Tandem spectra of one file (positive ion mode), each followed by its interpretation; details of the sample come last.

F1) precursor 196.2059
83.086 <7> <C6H11+ (*C1CCCCC1)>, 85.066 <1>, 95.087 <2> <C7H11+>, 109.102 <1>, 114.128 <20> <C7H16N+ (*N(C)C1CCCCC1)>,
115.133 <1>, 161.134 <1>, 196.206 <100> <precursor>
-> Likely N,N-Dicyclohexylmethylamine, CN(C1CCCCC1)C1CCCCC1 (C13H25N, [M+H]+). Estimated probability 0.88. Retention time: 4.9 min.
Candidates for C13H25N [M+H]+, with the chance of each: N,N-Dicyclohexylmethylamine, CN(C1CCCCC1)C1CCCCC1: 88% | N-hept-6-enylcyclohexanamine, C=CCCCCCNC1CCCCC1: 5% | something else: 7%

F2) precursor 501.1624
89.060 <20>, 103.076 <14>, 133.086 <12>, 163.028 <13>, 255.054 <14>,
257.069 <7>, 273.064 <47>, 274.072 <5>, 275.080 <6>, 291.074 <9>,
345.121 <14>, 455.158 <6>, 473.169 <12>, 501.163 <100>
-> Candidate ion formulas, none certain: C23H25N4O9+, score 0.08. Precursor loses CO to 473.169, CH2O2 to 455.158. Low-mass fragments fit 89.060 C4H9O2+. Retention time: 4.7 min.

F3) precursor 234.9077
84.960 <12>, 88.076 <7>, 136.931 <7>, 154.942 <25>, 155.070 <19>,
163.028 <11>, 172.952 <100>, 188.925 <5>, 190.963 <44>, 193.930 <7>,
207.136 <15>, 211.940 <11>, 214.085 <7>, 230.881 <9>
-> Probably not a sample metabolite as such: iron adduct ion, FeC5H4O5Cl+. Estimated probability 0.70. Retention time: 0.3 min.

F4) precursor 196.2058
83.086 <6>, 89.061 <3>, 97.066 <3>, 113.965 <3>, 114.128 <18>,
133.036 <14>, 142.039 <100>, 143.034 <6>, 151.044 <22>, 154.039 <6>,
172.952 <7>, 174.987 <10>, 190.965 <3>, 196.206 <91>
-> Tentative composition C13H26N+. This scan alone may not settle the call. Some main peaks are unassigned, so the spectrum may be mixed. Retention time: 0.8 min.

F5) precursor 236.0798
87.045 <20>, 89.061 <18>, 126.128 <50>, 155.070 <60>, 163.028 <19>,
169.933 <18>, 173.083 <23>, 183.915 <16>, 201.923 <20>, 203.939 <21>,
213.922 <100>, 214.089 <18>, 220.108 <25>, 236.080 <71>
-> Low-mass fragments fit 89.061 C4H9O2+, 87.045 C4H7O2+. Retention time: 2.3 min.

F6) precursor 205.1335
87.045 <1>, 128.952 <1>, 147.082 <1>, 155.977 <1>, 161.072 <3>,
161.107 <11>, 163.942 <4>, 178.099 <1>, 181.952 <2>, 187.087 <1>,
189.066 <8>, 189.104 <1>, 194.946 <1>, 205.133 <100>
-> Ion C12H17N2O+, likely [M+H]+ of C12H16N2O; structure open. Retention time: 1.5 min.

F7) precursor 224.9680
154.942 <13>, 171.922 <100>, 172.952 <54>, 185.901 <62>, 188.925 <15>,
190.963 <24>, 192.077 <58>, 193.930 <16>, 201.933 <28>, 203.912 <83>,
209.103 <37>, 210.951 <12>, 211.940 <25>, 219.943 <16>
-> Reads as inorganic or metal-containing ion. Estimated probability 0.80. Retention time: 0.4 min.

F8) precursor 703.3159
89.060 <6> <C4H9O2+>, 103.076 <8> <C5H11O2+>, 111.045 <4> <C6H7O2+>, 123.092 <2>, 129.092 <2> <C7H13O2+>,
133.086 <2>, 147.103 <2> <C7H15O3+>, 149.073 <5>, 155.070 <13>, 173.081 <5>,
193.099 <3>, 217.110 <5> <C10H17O5+>, 219.080 <4>, 703.321 <100> <precursor>
-> Ion C31H52NaO16+, likely [M+Na]+ of C31H52O16; structure open. Likely class: Carboxylic acids and derivatives. Another ion of the same compound would help confirm this. Estimated probability 0.86. Retention time: 4.8 min.

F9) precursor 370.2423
89.060 <35> <C4H9O2+>, 100.076 <24>, 101.060 <97> <C5H9O2+>, 103.076 <89> <C5H11O2+>, 117.091 <14> <C6H13O2+>,
123.092 <100>, 133.086 <29>, 147.101 <31> <C7H15O3+>, 149.071 <40>, 155.118 <74>,
248.139 <26>, 284.100 <20>, 297.135 <47>, 370.245 <35> <precursor>
-> Ion formula C16H36NO8+; adduct and structure open. This scan alone may not settle the call. Estimated probability 0.91. Retention time: 2.5 min.

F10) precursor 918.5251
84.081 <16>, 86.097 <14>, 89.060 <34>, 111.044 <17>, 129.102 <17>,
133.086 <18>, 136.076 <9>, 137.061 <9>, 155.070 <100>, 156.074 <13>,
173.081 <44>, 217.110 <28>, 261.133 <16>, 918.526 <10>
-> Low-mass fragments fit 89.060 C4H9O2+, 86.097 C5H12N+, 84.081 C5H10N+. Retention time: 4.5 min.

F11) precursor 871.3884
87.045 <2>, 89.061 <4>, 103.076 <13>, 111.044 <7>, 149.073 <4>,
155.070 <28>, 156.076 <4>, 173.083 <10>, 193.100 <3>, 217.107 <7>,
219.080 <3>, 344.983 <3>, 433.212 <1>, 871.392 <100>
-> Low-mass fragments fit 89.061 C4H9O2+, 87.045 C4H7O2+. Retention time: 5.9 min.

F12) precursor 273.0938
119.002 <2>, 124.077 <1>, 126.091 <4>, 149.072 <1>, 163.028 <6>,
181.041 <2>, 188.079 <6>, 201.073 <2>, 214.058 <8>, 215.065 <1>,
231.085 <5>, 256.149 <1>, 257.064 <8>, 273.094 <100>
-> Ion formula C10H18NaO7+; adduct and structure open. Another ion of the same compound would help confirm this. Retention time: 2.0 min.

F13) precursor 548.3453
87.046 <6> <C4H7O2+>, 89.061 <10> <C4H9O2+>, 95.017 <9> <C2H7O2S+>, 101.061 <6> <C5H9O2+>, 103.076 <100> <C5H11O2+>,
104.080 <6>, 133.088 <9>, 135.049 <5> <C5H11O2S+>, 147.047 <27> <C6H11O2S+>, 147.101 <33> <C7H15O3+>,
165.060 <5> <C6H13O3S+>, 179.076 <5> <C7H15O3S+>, 191.074 <17> <C8H15O3S+>, 235.103 <7>
-> Tentative composition C24H54NO10S+. Estimated probability 0.80. Retention time: 2.9 min.

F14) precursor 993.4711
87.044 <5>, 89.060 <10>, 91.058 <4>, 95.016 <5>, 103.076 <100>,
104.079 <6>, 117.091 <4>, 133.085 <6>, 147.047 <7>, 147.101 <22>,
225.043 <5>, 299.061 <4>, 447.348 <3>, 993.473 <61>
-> Low-mass fragments fit 89.060 C4H9O2+, 87.044 C4H7O2+. Retention time: 9.5 min.

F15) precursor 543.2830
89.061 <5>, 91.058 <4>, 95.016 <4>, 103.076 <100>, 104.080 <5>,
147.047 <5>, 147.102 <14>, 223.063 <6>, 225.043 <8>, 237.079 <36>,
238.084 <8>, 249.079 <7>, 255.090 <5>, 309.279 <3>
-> Candidate ion formulas, none certain: C24H47O11S+, score 0.51; C28H47O6S2+, score 0.48. Top candidate: [M+H]+ of C24H46O11S. If C24H47O11S+: fragments: 147.102 C7H15O3+, 147.047 C6H11O2S+, 103.076 C5H11O2+, 95.016 C2H7O2S+, 89.061 C4H9O2+. Retention time: 8.6 min.

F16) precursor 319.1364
114.129 <1>, 215.093 <1> <C10H15O5+>, 247.052 <2>, 261.131 <6> <C10H22NaO6+ (loss of C2H2O2)>, 319.136 <100> <precursor>
-> Tentative composition C12H24NaO8+. Estimated probability 0.85. Retention time: 1.6 min.

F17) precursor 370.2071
87.045 <33> <C4H7O2+>, 89.060 <100> <C4H9O2+>, 99.045 <24> <C5H7O2+>, 101.061 <10> <C5H9O2+>, 103.040 <15> <C4H7O3+>,
103.077 <35> <C5H11O2+>, 113.061 <24> <C6H9O2+>, 117.056 <7> <C5H9O3+>, 133.077 <10>, 133.088 <66>,
147.103 <9> <C7H15O3+>, 177.113 <8> <C8H17O4+>, 181.100 <8> <C14H13+>, 283.179 <7> <C12H27O7+ (loss of C3H5NO2)>
-> Tentative composition C15H32NO9+. Estimated probability 0.55. Retention time: 2.2 min.

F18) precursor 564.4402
89.060 <12>, 103.076 <44> <C5H11O2+>, 149.071 <26> <C8H9N2O+>, 167.081 <16> <C8H11N2O2+>, 207.113 <23> <C11H15N2O2+>,
309.278 <100> <C20H37O2+>, 310.282 <26>, 323.294 <27> <C21H39O2+>, 413.316 <29>, 414.318 <9>,
431.326 <32> <C26H43N2O3+>, 432.330 <13>, 471.358 <39> <C29H47N2O3+ (loss of C3H11NO2)>, 472.361 <13>
-> Tentative composition C32H58N3O5+. Another ion of the same compound would help confirm this. Estimated probability 0.72. Retention time: 8.4 min.

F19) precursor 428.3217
87.045 <5> <C4H7O2+>, 87.081 <5> <C5H11O+>, 89.060 <39> <C4H9O2+>, 103.076 <100> <C5H11O2+>, 104.079 <5>,
117.091 <5> <C6H13O2+>, 131.107 <10> <C7H15O2+>, 133.086 <19>, 147.101 <35> <C7H15O3+>, 149.071 <5>,
175.133 <5> <C9H19O3+>, 177.112 <5> <C8H17O4+>, 341.216 <3>, 428.322 <50> <precursor>
-> Ion C20H46NO8+, likely [M+NH4]+ of C20H42O8; structure open. Likely class: Organooxygen compounds. Estimated probability 0.86. Retention time: 3.4 min.
Candidates for C20H42O8 [M+NH4]+, with the chance of each: CCC(C)COCCOCCOCCOCCOCCOCCOCCOC: 19% | CCCCCOCCOCCOCCOCCOCCOCCOCCOC: 15% | CC(C)OCCOCCOCCOCCOCCOCCOCCOC(C)C: 10% | something else: 56%

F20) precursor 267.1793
83.086 <4> <C6H11+>, 87.045 <13> <C4H7O2+>, 89.060 <19> <C4H9O2+>, 101.061 <6> <C5H9O2+>, 103.076 <100> <C5H11O2+>,
104.079 <7>, 117.055 <7> <C5H9O3+>, 133.086 <10>, 147.102 <11> <C7H15O3+>, 149.071 <5>,
167.081 <12>, 193.099 <2>
-> [M+H]+ of C12H26O6; best candidate, uncertain: 2,5,8,11,14,17-Hexaoxaoctadecane, COCCOCCOCCOCCOCCOC. Likely class: Organooxygen compounds. Estimated probability 0.69. Retention time: 2.3 min.
Candidates for C12H26O6 [M+H]+, with the chance of each: 2,5,8,11,14,17-Hexaoxaoctadecane, COCCOCCOCCOCCOCCOC: 69% | something else: 31%

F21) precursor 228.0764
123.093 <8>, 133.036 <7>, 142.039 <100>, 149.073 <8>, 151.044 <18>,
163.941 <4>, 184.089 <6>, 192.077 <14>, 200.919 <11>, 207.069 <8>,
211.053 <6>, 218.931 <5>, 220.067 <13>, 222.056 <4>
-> Candidate ion formulas, none certain: C12H10N3O2+, score 0.89. Top candidate: [M+H]+ of C12H9N3O2. If C12H10N3O2+: assigned ions: 211.053 C12H7N2O2+, 184.089 C11H10N3+. Retention time: 0.6 min.

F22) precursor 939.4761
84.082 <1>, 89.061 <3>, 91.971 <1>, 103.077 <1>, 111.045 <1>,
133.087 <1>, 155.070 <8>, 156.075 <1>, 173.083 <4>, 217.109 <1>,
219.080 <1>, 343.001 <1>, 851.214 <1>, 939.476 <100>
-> Low-mass fragments fit 89.061 C4H9O2+, 84.082 C5H10N+. Retention time: 4.5 min.

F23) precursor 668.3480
83.050 <8> <C5H7O+>, 89.060 <7> <C4H9O2+>, 100.052 <5>, 111.044 <22> <C6H7O2+>, 127.075 <5> <C7H11O2+>,
129.055 <6> <C6H9O3+>, 155.070 <100>, 156.073 <10>, 173.081 <35>, 208.101 <31>,
217.107 <25> <C10H17O5+>, 261.133 <9> <C12H21O6+>, 316.151 <16>, 389.180 <9> <C18H29O9+>
-> Tentative composition C30H54NO15+. Estimated probability 0.75. Retention time: 5.8 min.

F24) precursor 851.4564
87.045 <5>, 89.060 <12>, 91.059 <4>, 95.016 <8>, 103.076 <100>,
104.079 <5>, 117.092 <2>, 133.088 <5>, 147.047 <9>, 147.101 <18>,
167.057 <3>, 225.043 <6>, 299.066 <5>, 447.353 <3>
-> Low-mass fragments fit 89.060 C4H9O2+, 87.045 C4H7O2+. Retention time: 10.7 min.

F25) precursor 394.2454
83.050 <12> <C5H7O+>, 89.060 <13> <C4H9O2+>, 99.044 <16> <C5H7O2+>, 111.044 <21> <C6H7O2+>, 127.075 <7> <C7H11O2+>,
129.055 <10> <C6H9O3+>, 155.070 <100>, 156.074 <37>, 173.081 <48>, 174.084 <17>,
217.107 <21> <C10H17O5+>, 218.110 <11>, 261.133 <13> <C12H21O6+>, 262.137 <8>
-> Tentative composition C18H36NO8+. This scan alone may not settle the call. Estimated probability 0.73. Retention time: 3.2 min.

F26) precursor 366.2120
89.060 <44> <C4H9O2+>, 99.044 <78> <C5H7O2+>, 103.076 <24> <C5H11O2+>, 133.086 <21>, 155.070 <100>,
156.073 <82>, 157.075 <20>, 173.081 <63>, 174.084 <53>, 217.107 <27> <C10H17O5+>,
218.110 <38>, 262.136 <34>, 350.189 <78>, 351.191 <43>
-> Tentative composition C16H32NO8+. Estimated probability 0.82. Retention time: 3.1 min.

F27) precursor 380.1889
85.065 <17> <C5H9O+>, 87.045 <40> <C4H7O2+>, 89.060 <25> <C4H9O2+>, 103.076 <95> <C5H11O2+>, 111.044 <16> <C6H7O2+>,
129.091 <19> <C7H13O2+>, 133.086 <10>, 147.101 <25> <C7H15O3+>, 155.070 <28>, 173.081 <100>,
174.084 <10>, 217.107 <63> <C10H17O5+>, 218.110 <8>, 345.154 <10> <C16H25O8+ (loss of H2O + NH3)>
-> Tentatively O=C(O)CCCCC(=O)OCCOCCOC(=O)CCCCC(=O)O or a related isomer (C16H26O9, [M+NH4]+). Estimated probability 0.51. Retention time: 3.2 min.
Candidates for C16H26O9 [M+NH4]+, with the chance of each: O=C(O)CCCCC(=O)OCCOCCOC(=O)CCCCC(=O)O: 27% | something else: 73%

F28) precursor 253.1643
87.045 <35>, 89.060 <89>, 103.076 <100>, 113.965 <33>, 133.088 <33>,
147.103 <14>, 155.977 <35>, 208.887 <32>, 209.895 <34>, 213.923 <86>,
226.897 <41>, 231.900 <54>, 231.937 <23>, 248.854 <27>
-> Tentatively 2,5,8,11,14-Pentaoxahexadecan-16-ol, COCCOCCOCCOCCOCCO or a related isomer (C11H24O6, [M+H]+). Some main peaks are unassigned, so the spectrum may be mixed. Retention time: 11.3 min.

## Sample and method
Organism: Homo sapiens
Mass spectrometer: Q Exactive
Preparation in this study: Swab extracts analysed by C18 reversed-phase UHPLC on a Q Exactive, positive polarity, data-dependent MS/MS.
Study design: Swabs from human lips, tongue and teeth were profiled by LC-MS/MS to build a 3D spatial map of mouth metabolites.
Method: C18 RP-UHPLC, Q Exactive, positive mode
Material: mouth swab
Data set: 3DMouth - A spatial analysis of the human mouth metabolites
Keywords: Human, Swab, Mouth, Teeth
MassIVE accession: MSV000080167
